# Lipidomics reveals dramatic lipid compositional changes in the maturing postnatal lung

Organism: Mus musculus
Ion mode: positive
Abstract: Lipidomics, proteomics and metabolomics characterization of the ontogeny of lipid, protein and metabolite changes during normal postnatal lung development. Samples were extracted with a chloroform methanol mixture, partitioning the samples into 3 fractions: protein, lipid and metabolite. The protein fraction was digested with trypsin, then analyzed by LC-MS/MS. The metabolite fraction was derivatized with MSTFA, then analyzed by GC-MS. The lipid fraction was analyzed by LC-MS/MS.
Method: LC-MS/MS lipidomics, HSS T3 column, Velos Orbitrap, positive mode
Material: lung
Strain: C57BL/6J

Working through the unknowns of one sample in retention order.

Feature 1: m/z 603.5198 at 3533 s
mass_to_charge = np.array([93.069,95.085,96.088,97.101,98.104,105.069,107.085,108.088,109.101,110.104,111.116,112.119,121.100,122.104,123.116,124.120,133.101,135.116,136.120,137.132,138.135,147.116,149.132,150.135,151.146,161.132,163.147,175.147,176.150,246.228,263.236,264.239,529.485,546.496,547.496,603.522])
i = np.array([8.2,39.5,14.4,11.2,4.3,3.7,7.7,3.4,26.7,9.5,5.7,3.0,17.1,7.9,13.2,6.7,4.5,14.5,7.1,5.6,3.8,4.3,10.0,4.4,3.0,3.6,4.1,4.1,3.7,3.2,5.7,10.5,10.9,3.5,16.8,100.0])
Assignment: By mass alone: 163.147 C12H19+, 161.132 C12H17+, 149.132 C11H17+, 147.116 C11H15+, 137.132 C10H17+, 135.116 C10H15+, 133.101 C10H13+, 123.116 C9H15+, 121.100 C9H13+, 111.116 C8H15+, 109.101 C8H13+, 107.085 C8H11+, 105.069 C8H9+, 97.101 C7H13+, 95.085 C7H11+, 93.069 C7H9+.

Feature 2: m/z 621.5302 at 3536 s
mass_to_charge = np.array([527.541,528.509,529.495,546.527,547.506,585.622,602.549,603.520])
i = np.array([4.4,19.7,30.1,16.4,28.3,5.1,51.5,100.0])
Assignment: Likely inorganic or metal-containing ion. Estimated probability 0.65.

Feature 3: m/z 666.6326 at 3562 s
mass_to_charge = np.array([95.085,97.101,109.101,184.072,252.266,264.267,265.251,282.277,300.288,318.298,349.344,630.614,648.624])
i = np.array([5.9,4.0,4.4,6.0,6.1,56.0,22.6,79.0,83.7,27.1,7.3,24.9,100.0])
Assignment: Tentatively the lipid Cer 42:1;O3 (C42H83NO4, [M+H]+). Estimated probability 0.58.
Assigned peaks: 648.624 = C42H82NO3+ | 630.614 = C42H80NO2+ | 349.344 = C24H45O+ | 318.298 = C18H40NO3+ | 300.288 = C18H38NO2+ | 282.277 = C18H36NO+ | 265.251 = C18H33O+ | 264.267 = C18H34N+ | 252.266 = C17H34N+ | 109.101 = C8H13+ | 97.101 = C7H13+ | 95.085 = C7H11+

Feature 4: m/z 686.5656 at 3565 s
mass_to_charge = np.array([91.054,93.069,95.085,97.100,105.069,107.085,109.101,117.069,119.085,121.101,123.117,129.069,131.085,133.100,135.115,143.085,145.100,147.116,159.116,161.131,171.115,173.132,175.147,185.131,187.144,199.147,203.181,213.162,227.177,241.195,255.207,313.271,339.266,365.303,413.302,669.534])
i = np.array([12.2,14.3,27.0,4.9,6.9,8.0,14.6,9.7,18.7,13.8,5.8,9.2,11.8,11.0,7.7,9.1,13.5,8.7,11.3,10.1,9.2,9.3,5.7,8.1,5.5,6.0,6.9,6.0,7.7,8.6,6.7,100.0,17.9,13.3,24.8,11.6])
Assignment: Ion C43H76NO5+, likely [M+NH4]+ of C43H72O5; structure open. Class: Glycerolipids. Estimated probability 0.84.
Assigned peaks: 413.302 = C27H41O3+ | 365.303 = C23H41O3+ | 339.266 = C24H35O+ | 313.271 = C19H37O3+ | 213.162 = C16H21+ | 199.147 = C15H19+ | 185.131 = C14H17+ | 175.147 = C13H19+ | 173.132 = C13H17+ | 171.115 = C13H15+ | 161.131 = C12H17+ | 159.116 = C12H15+ | 147.116 = C11H15+ | 145.100 = C11H13+ | 143.085 = C11H11+ | 135.115 = C10H15+ | 133.100 = C10H13+ | 131.085 = C10H11+ | 129.069 = C10H9+ | 123.117 = C9H15+ | 121.101 = C9H13+ | 119.085 = C9H11+ | 117.069 = C9H9+ | 109.101 = C8H13+ | 107.085 = C8H11+ | 105.069 = C8H9+ | 97.100 = C7H13+ | 95.085 = C7H11+ | 93.069 = C7H9+ | 91.054 = C7H7+

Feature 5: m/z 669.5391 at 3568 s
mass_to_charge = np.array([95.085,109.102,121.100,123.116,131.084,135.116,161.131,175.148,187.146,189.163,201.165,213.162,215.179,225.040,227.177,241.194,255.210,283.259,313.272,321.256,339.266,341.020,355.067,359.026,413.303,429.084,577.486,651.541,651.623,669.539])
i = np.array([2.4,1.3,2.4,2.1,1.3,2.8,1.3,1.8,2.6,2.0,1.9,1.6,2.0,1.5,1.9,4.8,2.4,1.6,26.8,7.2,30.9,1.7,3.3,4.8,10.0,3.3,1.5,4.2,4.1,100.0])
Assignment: Best ion formula, uncertain: C43H73O5+. Estimated probability 0.51.
Assigned peaks: 669.539 = precursor | 413.303 = C27H41O3+ | 339.266 = C24H35O+ | 321.256 = C24H33+ | 313.272 = C19H37O3+ | 255.210 = C19H27+ | 241.194 = C18H25+ | 227.177 = C17H23+ | 215.179 = C16H23+ | 213.162 = C16H21+ | 189.163 = C14H21+ | 187.146 = C14H19+ | 175.148 = C13H19+ | 161.131 = C12H17+ | 135.116 = C10H15+ | 131.084 = C10H11+ | 123.116 = C9H15+ | 121.100 = C9H13+ | 95.085 = C7H11+

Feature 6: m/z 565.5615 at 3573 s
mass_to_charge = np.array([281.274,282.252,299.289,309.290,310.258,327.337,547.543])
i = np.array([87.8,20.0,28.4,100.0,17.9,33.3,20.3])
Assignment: Composition C36H73N2O2+; not identified further. A better scan would help confirm this. Some main peaks are unassigned, so the spectrum may be mixed.

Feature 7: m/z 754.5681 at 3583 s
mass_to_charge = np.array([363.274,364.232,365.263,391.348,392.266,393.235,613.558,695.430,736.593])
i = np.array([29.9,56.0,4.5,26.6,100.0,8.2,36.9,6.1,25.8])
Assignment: Best ion formula, uncertain: C43H81NO7P+. Class: Glycerophospholipids. Estimated probability 0.71.
Assigned peaks: 363.274 = C22H37NO3+•

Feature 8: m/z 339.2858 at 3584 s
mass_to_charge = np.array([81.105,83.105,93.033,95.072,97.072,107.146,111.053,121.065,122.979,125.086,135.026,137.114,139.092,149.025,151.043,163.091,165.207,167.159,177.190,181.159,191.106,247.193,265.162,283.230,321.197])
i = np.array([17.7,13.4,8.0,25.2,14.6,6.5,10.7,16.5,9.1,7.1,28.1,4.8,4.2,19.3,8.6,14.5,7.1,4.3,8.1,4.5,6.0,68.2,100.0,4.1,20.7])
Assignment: Composition C21H39O3+; not identified further. A better scan would help confirm this. Some main peaks are unassigned, so the spectrum may be mixed.

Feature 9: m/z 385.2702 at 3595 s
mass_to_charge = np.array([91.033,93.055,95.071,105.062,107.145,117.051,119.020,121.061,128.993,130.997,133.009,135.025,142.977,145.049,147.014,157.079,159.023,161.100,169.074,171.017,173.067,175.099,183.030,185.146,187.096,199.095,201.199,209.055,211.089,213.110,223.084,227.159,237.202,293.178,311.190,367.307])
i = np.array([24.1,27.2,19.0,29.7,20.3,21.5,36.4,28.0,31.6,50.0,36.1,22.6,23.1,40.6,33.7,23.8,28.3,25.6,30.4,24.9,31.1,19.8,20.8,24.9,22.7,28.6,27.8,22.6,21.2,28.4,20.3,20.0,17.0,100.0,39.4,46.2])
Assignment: Best ion formula, uncertain: C25H37O3+. Some main peaks are unassigned, so the spectrum may be mixed.

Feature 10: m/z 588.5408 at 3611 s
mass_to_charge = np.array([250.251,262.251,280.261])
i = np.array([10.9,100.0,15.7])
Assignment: Ranked ion formulas (unconfirmed): C37H70N3O2+ (score 0.15, explains 58%).

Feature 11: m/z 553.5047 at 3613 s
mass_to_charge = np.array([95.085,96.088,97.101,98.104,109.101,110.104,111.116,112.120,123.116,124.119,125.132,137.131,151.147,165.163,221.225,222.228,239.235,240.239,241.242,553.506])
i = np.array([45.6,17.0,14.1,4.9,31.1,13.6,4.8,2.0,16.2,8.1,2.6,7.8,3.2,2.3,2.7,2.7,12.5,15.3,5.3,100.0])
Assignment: Best ion formula, uncertain: C35H67O4+. The selected precursor is its M+2 isotope peak. Estimated probability 0.72.

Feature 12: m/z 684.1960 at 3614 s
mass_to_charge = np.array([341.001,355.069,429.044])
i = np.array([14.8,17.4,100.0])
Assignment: Likely siloxane background ion. A better scan would help confirm this. Estimated probability 0.93.

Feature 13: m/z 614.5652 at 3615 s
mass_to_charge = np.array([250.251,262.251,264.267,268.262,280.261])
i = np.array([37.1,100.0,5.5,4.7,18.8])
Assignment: Tentatively the lipid Cer 37:0;O4 (C37H75NO5, [M+H]+). A better scan would help confirm this. Estimated probability 0.66.
Assigned peaks: 280.261 = C18H34NO+ | 268.262 = C17H34NO+ | 264.267 = C18H34N+ | 262.251 = C18H32N+ | 250.251 = C17H32N+

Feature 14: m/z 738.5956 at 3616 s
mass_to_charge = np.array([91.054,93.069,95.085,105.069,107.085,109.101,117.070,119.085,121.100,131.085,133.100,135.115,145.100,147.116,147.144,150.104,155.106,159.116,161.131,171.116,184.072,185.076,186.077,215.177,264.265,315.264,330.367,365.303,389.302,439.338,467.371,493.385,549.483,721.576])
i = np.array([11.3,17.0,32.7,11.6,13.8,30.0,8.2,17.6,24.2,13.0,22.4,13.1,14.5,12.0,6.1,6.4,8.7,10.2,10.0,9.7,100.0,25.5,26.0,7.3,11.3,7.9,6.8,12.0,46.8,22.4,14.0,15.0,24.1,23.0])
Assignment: By mass alone: 171.116 C13H15+, 161.131 C12H17+, 159.116 C12H15+, 155.106 C9H15O2+, 147.116 C11H15+, 145.100 C11H13+, 133.100 C10H13+, 131.085 C10H11+, 121.100 C9H13+, 119.085 C9H11+, 109.101 C8H13+, 107.085 C8H11+, 105.069 C8H9+, 95.085 C7H11+, 93.069 C7H9+, 91.054 C7H7+.

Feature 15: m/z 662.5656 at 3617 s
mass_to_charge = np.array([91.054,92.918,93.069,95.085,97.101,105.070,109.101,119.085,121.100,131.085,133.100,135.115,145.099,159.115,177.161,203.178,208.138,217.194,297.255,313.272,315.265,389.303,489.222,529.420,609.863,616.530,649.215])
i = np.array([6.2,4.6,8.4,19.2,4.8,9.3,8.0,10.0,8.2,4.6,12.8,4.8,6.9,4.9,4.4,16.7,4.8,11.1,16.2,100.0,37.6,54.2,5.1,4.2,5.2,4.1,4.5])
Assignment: Best ion formula, uncertain: C41H76NO5+.
Assigned peaks: 389.303 = C25H41O3+ | 315.265 = C22H35O+ | 313.272 = C19H37O3+ | 297.255 = C22H33+ | 217.194 = C16H25+ | 203.178 = C15H23+ | 135.115 = C10H15+ | 133.100 = C10H13+ | 131.085 = C10H11+ | 121.100 = C9H13+ | 119.085 = C9H11+ | 109.101 = C8H13+ | 105.070 = C8H9+ | 97.101 = C7H13+ | 95.085 = C7H11+ | 93.069 = C7H9+ | 91.054 = C7H7+

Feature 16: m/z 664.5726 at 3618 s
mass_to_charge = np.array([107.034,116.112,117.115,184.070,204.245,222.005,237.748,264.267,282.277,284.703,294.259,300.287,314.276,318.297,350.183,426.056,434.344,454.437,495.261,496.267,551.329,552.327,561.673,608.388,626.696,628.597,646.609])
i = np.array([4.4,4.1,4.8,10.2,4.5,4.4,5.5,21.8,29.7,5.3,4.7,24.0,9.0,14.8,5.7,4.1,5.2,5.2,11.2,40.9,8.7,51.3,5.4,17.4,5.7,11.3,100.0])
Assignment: Best ion formula, uncertain: C41H76NO5+. The selected precursor is its M+2 isotope peak.
